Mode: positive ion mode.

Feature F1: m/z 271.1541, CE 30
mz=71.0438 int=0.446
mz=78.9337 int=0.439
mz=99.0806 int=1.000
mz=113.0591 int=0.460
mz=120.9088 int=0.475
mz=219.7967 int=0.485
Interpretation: Best ion formula, uncertain: C14H23O5+. This scan alone may not settle the call. Some main peaks are unassigned, so the spectrum may be mixed. The spectrum may be mixed. It comes off at 97 s.

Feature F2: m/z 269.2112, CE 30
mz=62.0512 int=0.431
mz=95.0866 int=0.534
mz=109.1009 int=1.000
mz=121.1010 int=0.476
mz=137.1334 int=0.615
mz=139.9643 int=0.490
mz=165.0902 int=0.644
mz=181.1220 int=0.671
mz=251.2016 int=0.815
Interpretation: Tentatively the lipid FA 16:2;O (C16H28O3, [M+H]+). The spectrum may be mixed. It comes off at 97 s.

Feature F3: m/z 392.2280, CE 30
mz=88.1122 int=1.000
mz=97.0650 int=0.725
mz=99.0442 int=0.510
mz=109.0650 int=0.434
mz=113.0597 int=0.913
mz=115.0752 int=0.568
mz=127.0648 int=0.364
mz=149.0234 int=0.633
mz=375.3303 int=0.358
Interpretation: Best ion formula, uncertain: C18H34NO8+. Confidence 0.80. The spectrum may be mixed. It comes off at 99 s.
Peak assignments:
m/z 149.0234 C8H5O3+
m/z 115.0752 C6H11O2+
m/z 113.0597 C6H9O2+
m/z 109.0650 C7H9O+
m/z 99.0442 C5H7O2+
m/z 97.0650 C6H9O+
m/z 88.1122 C5H14N+

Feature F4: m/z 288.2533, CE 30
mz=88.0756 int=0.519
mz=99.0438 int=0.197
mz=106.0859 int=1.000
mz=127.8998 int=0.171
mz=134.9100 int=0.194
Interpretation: [M+H]+ of C16H33NO3; a weak lead is Lauryl diethanolamide, CCCCCCCCCCCC(=O)N(CCO)CCO or something close to it. Confidence 0.64. The spectrum may be mixed. It comes off at 98 s.
Peak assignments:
m/z 106.0859 C4H12NO2+
m/z 99.0438 C5H7O2+
m/z 88.0756 C4H10NO+
Chance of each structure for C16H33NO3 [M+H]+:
Lauryl diethanolamide, CCCCCCCCCCCC(=O)N(CCO)CCO: 32%
none of these: 68%

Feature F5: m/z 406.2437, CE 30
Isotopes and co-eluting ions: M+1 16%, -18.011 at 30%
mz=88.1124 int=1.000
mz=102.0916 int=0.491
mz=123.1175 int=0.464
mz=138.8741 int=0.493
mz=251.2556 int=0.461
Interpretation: Best ion formula, uncertain: C19H36NO8+. This scan alone may not settle the call. Confidence 0.90. It comes off at 99 s.
Peak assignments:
m/z 123.1175 C9H15+
m/z 102.0916 C5H12NO+
m/z 88.1124 C5H14N+

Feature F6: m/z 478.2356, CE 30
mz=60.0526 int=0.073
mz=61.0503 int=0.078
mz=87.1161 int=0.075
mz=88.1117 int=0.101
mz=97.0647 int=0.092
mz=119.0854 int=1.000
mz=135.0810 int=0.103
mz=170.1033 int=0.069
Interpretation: Fragments with one fitting formula: 170.1033 C6H12N5O+, 119.0854 C9H11+, 97.0647 C6H9O+, 88.1117 C5H14N+. Ranked ion formulas (unconfirmed): C25H29FN7O2+ (score 0.31, explains 73%). The spectrum may be mixed. It comes off at 96 s.

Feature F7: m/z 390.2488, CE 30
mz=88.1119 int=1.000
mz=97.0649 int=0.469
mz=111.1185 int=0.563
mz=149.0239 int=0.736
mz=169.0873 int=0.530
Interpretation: Best ion formula, uncertain: C19H36NO7+. This scan alone may not settle the call. Confidence 0.86. The spectrum may be mixed. It comes off at 99 s.
Peak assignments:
m/z 149.0239 C8H5O3+
m/z 97.0649 C6H9O+
m/z 88.1119 C5H14N+

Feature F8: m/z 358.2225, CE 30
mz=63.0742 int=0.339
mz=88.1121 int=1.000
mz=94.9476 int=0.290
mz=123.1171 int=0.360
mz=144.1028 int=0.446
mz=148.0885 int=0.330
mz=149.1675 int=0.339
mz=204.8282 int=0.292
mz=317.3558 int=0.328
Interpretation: Best ion formula, uncertain: C18H32NO6+. This scan alone may not settle the call. The spectrum may be mixed. It comes off at 97 s.

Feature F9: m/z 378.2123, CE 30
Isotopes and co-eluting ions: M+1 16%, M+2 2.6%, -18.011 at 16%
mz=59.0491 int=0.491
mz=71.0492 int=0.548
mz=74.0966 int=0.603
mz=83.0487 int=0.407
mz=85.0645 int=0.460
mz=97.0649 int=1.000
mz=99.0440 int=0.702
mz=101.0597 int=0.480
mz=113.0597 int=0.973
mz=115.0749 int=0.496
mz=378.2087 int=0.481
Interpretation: Best ion formula, uncertain: C17H32NO8+. This scan alone may not settle the call. Confidence 0.81. It comes off at 99 s.
Peak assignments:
m/z 378.2087 C17H32NO8+ precursor
m/z 115.0749 C6H11O2+
m/z 113.0597 C6H9O2+
m/z 101.0597 C5H9O2+
m/z 99.0440 C5H7O2+
m/z 97.0649 C6H9O+
m/z 85.0645 C5H9O+
m/z 83.0487 C5H7O+
m/z 71.0492 C4H7O+
m/z 59.0491 C3H7O+

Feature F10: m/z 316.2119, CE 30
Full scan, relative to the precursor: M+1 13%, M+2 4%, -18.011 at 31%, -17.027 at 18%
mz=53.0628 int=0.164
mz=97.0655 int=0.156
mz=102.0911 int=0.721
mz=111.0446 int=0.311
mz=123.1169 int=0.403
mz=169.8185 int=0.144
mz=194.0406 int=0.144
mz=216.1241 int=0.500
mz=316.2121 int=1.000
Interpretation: Tentatively COC(=O)CCC(=O)OCCN1C(C)(C)CC(O)CC1(C)C (C16H29NO5, [M+H]+). Confidence 0.61. It comes off at 97 s.
Peak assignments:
m/z 316.2121 C16H30NO5+ precursor
m/z 123.1169 C9H15+
m/z 111.0446 C6H7O2+
m/z 102.0911 C5H12NO+
m/z 97.0655 C6H9O+
Chance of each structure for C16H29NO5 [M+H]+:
COC(=O)CCC(=O)OCCN1C(C)(C)CC(O)CC1(C)C: 61%
none of these: 39%

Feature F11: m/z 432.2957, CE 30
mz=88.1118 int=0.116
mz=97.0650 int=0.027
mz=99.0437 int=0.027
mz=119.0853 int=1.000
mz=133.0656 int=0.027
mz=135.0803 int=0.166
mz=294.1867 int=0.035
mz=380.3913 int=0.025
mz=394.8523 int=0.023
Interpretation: Ranked ion formulas (unconfirmed): C22H42NO7+ (score 0.85, explains 76%). Under C22H42NO7+: main product ions: 135.0803 C9H11O+, 119.0853 C9H11+. The spectrum may be mixed. It comes off at 98 s.

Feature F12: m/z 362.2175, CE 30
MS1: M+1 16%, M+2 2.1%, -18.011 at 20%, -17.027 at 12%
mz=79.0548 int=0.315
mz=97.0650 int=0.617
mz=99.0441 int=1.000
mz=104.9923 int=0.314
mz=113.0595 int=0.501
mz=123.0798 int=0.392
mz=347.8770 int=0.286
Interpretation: The ion is C17H32NO7+. This scan alone may not settle the call. Confidence 0.95. It comes off at 97 s.
Peak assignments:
m/z 123.0798 C8H11O+
m/z 113.0595 C6H9O2+
m/z 99.0441 C5H7O2+
m/z 97.0650 C6H9O+
m/z 79.0548 C6H7+
Chance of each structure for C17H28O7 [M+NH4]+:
[6-oxo-6-(2-prop-2-enoyloxyethoxy)hexyl] 6-hydroxyhexanoate, C=CC(=O)OCCOC(=O)CCCCCOC(=O)CCCCCO: 24%
none of these: 76%

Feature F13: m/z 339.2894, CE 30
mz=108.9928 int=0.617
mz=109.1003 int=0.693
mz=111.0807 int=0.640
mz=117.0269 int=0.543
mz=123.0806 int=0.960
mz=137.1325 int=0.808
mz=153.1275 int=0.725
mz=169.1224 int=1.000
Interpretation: [M+H]+ of C21H38O3; a weak lead is Glycidyl oleate, CCCCCCCCC=CCCCCCCCC(=O)OCC1CO1 or something close to it. Confidence 0.53. The spectrum may be mixed. It comes off at 96 s.
Peak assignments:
m/z 169.1224 C10H17O2+
m/z 153.1275 C10H17O+
m/z 137.1325 C10H17+
m/z 123.0806 C8H11O+
m/z 111.0807 C7H11O+
m/z 109.1003 C8H13+
Chance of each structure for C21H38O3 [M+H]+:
Glycidyl oleate, CCCCCCCCC=CCCCCCCCC(=O)OCC1CO1: 53%
none of these: 47%

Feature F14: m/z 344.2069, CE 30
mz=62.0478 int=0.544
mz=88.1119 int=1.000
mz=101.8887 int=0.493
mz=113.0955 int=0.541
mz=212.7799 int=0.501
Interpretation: Best ion formula, uncertain: C17H30NO6+. This scan alone may not settle the call. Confidence 0.89. The spectrum may be mixed. It comes off at 98 s.
Peak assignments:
m/z 113.0955 C7H13O+
m/z 88.1119 C5H14N+

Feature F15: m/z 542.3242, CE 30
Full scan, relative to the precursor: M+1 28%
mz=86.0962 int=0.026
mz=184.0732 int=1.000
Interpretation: The ion is C28H49NO7P+. Class: Glycerophospholipids. Confidence 1.00. It comes off at 99 s.
Peak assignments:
m/z 184.0732 C5H15NO4P+

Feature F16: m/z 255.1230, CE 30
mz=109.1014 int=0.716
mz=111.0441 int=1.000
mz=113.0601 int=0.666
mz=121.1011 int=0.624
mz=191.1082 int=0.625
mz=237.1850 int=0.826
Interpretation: Best ion formula, uncertain: C13H19O5+. This scan alone may not settle the call. Confidence 0.84. The spectrum may be mixed. It comes off at 98 s.
Peak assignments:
m/z 121.1011 C9H13+
m/z 113.0601 C6H9O2+
m/z 111.0441 C6H7O2+
m/z 109.1014 C8H13+

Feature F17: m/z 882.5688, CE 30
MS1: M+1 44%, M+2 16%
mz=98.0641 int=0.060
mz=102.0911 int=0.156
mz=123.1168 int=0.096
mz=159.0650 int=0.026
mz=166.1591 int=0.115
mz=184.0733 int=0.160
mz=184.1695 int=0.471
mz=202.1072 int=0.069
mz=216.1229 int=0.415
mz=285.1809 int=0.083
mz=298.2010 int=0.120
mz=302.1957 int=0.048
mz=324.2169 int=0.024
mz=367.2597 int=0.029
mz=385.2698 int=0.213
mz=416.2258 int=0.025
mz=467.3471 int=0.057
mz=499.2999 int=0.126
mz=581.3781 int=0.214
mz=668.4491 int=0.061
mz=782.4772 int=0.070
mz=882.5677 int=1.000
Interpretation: Fragments with one fitting formula: 166.1591 C11H20N+, 159.0650 C7H11O4+, 123.1168 C9H15+, 102.0911 C5H12NO+. It comes off at 97 s.

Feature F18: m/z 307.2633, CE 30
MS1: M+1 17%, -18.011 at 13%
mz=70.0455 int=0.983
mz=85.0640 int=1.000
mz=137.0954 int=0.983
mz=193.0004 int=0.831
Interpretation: Best ion formula, uncertain: C20H35O2+. Confidence 0.85. It comes off at 97 s.
Peak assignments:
m/z 137.0954 C9H13O+
m/z 85.0640 C5H9O+

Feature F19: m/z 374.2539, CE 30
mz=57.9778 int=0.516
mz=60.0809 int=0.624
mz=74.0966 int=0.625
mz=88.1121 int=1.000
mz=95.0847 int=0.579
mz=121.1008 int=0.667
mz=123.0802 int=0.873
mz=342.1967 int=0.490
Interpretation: Best ion formula, uncertain: C19H36NO6+. This scan alone may not settle the call. Confidence 0.88. The spectrum may be mixed. It comes off at 97 s.
Peak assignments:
m/z 123.0802 C8H11O+
m/z 121.1008 C9H13+
m/z 95.0847 C7H11+
m/z 88.1121 C5H14N+
m/z 74.0966 C4H12N+
m/z 60.0809 C3H10N+

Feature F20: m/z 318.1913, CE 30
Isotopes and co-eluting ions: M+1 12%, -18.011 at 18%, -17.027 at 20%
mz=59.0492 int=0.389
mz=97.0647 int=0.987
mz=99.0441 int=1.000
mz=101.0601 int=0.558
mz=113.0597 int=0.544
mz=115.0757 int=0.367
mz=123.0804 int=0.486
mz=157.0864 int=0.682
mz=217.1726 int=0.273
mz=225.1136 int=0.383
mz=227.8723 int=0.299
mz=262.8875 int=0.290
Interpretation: Best ion formula, uncertain: C15H28NO6+. Confidence 0.87. It comes off at 99 s.
Peak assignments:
m/z 157.0864 C8H13O3+
m/z 123.0804 C8H11O+
m/z 115.0757 C6H11O2+
m/z 113.0597 C6H9O2+
m/z 101.0601 C5H9O2+
m/z 99.0441 C5H7O2+
m/z 97.0647 C6H9O+
m/z 59.0492 C3H7O+

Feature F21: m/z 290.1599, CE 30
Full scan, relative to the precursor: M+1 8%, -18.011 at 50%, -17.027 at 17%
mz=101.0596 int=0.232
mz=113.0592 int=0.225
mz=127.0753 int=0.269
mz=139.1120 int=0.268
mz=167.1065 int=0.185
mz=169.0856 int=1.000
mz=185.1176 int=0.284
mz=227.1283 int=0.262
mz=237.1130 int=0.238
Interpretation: C13H24NO6+; most likely C13H20O6 as [M+NH4]+. No structure assigned. Confidence 0.84. It comes off at 97 s.
Peak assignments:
m/z 227.1283 C12H19O4+ (CH5NO2 lost)
m/z 185.1176 C10H17O3+
m/z 169.0856 C9H13O3+
m/z 167.1065 C10H15O2+
m/z 139.1120 C9H15O+
m/z 127.0753 C7H11O2+
m/z 113.0592 C6H9O2+
m/z 101.0596 C5H9O2+

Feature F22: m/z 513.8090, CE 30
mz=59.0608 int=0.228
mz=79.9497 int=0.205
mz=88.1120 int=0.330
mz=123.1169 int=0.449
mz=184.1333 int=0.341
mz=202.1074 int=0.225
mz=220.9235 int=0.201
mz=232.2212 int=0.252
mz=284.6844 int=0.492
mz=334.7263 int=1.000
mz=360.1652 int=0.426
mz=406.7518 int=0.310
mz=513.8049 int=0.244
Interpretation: Fragments with one fitting formula: 123.1169 C9H15+, 88.1120 C5H14N+. The spectrum may be mixed. It comes off at 96 s.

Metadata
Organism or sample type: Caenorhabditis elegans
Mass spectrometer: Thermo Orbitrap ID-X Tribrid
Method: positive mode lipidomics, C18
Genotype: osm-8(dr170) mutant
Material: whole worms (day 1 adults)
Time: day 1 adult
Medium: NGM plates with OP50, 51 mM NaCl
Run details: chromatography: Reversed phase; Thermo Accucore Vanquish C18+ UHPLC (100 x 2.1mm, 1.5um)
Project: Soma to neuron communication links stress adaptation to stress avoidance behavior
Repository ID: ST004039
